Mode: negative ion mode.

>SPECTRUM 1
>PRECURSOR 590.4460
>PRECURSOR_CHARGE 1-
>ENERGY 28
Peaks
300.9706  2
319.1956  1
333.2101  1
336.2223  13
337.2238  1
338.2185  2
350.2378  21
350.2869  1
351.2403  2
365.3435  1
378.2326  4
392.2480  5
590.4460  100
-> Tentative composition C32H64NO6S-. (p = 0.68). RT 7.6 min.
Structure candidates for C32H65NO6S [M-H]-, most likely first: CC(C)CCCCCCCCCCCC(O)C(CS(=O)(=O)O)NC(=O)C(O)CCCCCCCCCCC(C)C (0.08); CCCCCCCCCCCCCCC(O)C(CS(=O)(=O)O)NC(=O)C(O)CCCCCCCCCCCCC (0.04); not listed (0.88)

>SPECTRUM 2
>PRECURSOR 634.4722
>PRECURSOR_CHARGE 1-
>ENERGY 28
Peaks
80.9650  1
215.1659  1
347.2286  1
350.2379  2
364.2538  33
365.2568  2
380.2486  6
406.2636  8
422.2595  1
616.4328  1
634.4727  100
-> Candidate ion formulas, none certain: C34H68NO7S- (score 0.53, explains 86%). RT 7.7 min.

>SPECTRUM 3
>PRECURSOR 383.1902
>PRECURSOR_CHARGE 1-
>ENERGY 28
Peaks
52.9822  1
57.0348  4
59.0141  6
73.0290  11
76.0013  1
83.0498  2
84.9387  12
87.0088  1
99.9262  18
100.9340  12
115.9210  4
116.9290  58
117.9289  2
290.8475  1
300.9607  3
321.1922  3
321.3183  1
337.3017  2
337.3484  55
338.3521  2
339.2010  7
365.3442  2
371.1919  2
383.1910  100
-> Losses from the precursor: CO2 to 339.2010. By mass alone: 73.0290 C3H5O2-, 59.0141 C2H3O2-, 57.0348 C3H5O-. RT 7.7 min.

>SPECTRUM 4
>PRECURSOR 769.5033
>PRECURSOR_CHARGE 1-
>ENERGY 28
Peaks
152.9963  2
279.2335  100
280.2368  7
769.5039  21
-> Likely formula C42H75O10P ([M-H]-, ion C42H74O10P-). Likely class: Glycerophospholipids. (p = 0.86). RT 7.7 min.

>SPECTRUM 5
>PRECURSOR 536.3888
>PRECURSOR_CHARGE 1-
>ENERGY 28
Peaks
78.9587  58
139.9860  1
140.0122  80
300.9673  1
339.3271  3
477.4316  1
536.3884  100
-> Candidate ion formulas, none certain: C31H55NO4P- (score 0.18, explains 85%). RT 7.8 min.

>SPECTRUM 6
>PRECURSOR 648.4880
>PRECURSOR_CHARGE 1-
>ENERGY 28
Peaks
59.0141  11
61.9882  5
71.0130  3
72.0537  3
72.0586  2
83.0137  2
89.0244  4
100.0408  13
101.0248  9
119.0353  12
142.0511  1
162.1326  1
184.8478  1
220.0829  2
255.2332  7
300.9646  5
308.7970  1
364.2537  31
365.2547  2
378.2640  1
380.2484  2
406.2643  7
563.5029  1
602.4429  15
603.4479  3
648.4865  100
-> By mass alone: 119.0353 C4H7O4-, 101.0248 C4H5O3-, 100.0408 C4H6NO2-, 89.0244 C3H5O3-, 59.0141 C2H3O2-. RT 7.8 min.

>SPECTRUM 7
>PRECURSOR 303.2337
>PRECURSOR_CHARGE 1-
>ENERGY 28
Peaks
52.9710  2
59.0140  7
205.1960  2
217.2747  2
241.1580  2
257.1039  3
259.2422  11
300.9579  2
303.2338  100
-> The ion is C20H31O2-. This scan alone may not settle the call. RT 7.8 min.

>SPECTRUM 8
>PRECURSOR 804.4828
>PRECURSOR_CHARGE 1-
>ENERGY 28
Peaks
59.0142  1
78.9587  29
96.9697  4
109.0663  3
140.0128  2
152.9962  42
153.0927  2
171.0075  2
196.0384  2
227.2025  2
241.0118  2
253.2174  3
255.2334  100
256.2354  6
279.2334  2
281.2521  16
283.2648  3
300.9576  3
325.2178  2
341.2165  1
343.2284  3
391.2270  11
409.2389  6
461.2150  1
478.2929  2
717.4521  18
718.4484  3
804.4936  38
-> Tentative composition C44H71NO10P-. (p = 0.65). RT 7.9 min.

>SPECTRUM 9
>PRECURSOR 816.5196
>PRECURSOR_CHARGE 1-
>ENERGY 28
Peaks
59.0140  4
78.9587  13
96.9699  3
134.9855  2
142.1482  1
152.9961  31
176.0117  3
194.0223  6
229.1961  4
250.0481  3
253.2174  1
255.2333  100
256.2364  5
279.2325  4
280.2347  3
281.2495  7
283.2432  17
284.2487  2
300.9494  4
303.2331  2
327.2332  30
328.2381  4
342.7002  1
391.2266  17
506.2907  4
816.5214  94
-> Tentative composition C46H75NO9P-. This ion alone may not settle the call. (p = 0.68). RT 8.1 min.

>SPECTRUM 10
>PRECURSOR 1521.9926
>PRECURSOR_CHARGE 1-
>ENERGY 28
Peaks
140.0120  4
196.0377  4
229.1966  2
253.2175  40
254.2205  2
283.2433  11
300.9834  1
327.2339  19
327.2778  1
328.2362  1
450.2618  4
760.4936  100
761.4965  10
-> The ion is C86H143N2O16P2-. This ion alone may not settle the call. Some main peaks are unassigned, so the spectrum may be mixed. RT 8.1 min.

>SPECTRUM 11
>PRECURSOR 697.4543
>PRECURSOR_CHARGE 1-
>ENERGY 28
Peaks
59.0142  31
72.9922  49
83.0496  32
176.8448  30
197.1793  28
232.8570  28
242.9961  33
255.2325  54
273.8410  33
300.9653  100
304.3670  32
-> Tentative composition C38H65O11-. This scan alone may not settle the call. Some main peaks are unassigned, so the spectrum may be mixed. RT 8.1 min.

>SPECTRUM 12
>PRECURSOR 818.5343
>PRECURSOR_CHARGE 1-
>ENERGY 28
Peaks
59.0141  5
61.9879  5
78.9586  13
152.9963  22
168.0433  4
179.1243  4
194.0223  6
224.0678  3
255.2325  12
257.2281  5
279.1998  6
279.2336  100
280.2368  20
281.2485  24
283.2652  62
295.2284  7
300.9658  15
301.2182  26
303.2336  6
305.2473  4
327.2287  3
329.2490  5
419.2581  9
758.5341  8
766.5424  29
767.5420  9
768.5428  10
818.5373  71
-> Tentative composition C46H77NO9P-. This ion alone may not settle the call. (p = 0.87). RT 8.2 min.

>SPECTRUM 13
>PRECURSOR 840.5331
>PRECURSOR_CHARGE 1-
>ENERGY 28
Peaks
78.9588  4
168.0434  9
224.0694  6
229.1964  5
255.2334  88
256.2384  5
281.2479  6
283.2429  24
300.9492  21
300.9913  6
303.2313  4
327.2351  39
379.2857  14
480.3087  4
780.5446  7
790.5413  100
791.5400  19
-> Tentative composition C46H80ClNO8P-. (p = 0.65). RT 8.3 min.

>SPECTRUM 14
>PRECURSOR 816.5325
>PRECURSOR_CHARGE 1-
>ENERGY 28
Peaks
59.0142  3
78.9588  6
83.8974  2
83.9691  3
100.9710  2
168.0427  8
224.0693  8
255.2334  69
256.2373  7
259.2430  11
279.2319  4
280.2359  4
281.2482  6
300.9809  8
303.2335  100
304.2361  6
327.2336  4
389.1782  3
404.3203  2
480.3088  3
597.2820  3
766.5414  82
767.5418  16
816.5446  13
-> Probably PC 36:4, C44H80NO8P, as [M+Cl]-. (p = 0.74). RT 8.4 min.

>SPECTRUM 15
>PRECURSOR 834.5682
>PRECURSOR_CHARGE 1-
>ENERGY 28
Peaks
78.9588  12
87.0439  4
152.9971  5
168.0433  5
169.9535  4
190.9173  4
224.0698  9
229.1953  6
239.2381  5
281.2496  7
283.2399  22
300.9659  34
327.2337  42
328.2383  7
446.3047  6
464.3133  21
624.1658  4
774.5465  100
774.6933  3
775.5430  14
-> Losses from the precursor: C2H4O2 to 774.5465. Probably PC O-38:7, C46H80NO7P, as [M+HCOO]-. (p = 0.72). RT 8.4 min.

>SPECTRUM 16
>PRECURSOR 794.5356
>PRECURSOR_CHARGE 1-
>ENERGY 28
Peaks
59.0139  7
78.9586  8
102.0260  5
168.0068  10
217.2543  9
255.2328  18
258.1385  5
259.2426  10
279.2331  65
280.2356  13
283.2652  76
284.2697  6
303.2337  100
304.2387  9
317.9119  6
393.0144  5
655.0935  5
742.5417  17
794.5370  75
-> Tentative composition C44H77NO9P-. (p = 0.50). RT 8.5 min.

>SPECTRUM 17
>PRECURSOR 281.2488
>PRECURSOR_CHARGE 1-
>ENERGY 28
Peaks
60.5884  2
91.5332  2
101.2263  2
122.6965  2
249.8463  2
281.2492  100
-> The ion is C18H33O2-. This scan alone may not settle the call. RT 8.5 min.

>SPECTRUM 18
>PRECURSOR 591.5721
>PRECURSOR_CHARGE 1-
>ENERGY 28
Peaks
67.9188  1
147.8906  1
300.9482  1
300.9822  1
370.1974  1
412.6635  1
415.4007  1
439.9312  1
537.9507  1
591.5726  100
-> Likely inorganic or metal-containing ion. (p = 0.65). RT 8.6 min.

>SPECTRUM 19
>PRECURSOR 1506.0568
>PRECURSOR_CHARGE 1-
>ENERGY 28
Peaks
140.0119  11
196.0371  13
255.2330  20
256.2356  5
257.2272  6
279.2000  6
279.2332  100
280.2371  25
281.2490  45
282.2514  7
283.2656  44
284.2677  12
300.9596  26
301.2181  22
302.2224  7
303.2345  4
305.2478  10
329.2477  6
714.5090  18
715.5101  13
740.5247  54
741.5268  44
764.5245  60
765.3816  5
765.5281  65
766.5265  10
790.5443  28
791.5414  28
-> The ion is C84H151N2O16P2-. This ion alone may not settle the call. Some main peaks are unassigned, so the spectrum may be mixed. RT 8.7 min.

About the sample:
Sample origin: Mus musculus
Instrument: Thermo Q Exactive HF hybrid Orbitrap
Preparation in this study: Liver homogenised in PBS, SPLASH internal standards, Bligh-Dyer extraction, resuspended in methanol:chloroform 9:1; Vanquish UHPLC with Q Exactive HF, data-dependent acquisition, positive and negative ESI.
Material: liver
Medium: standard chow diet
Dataset: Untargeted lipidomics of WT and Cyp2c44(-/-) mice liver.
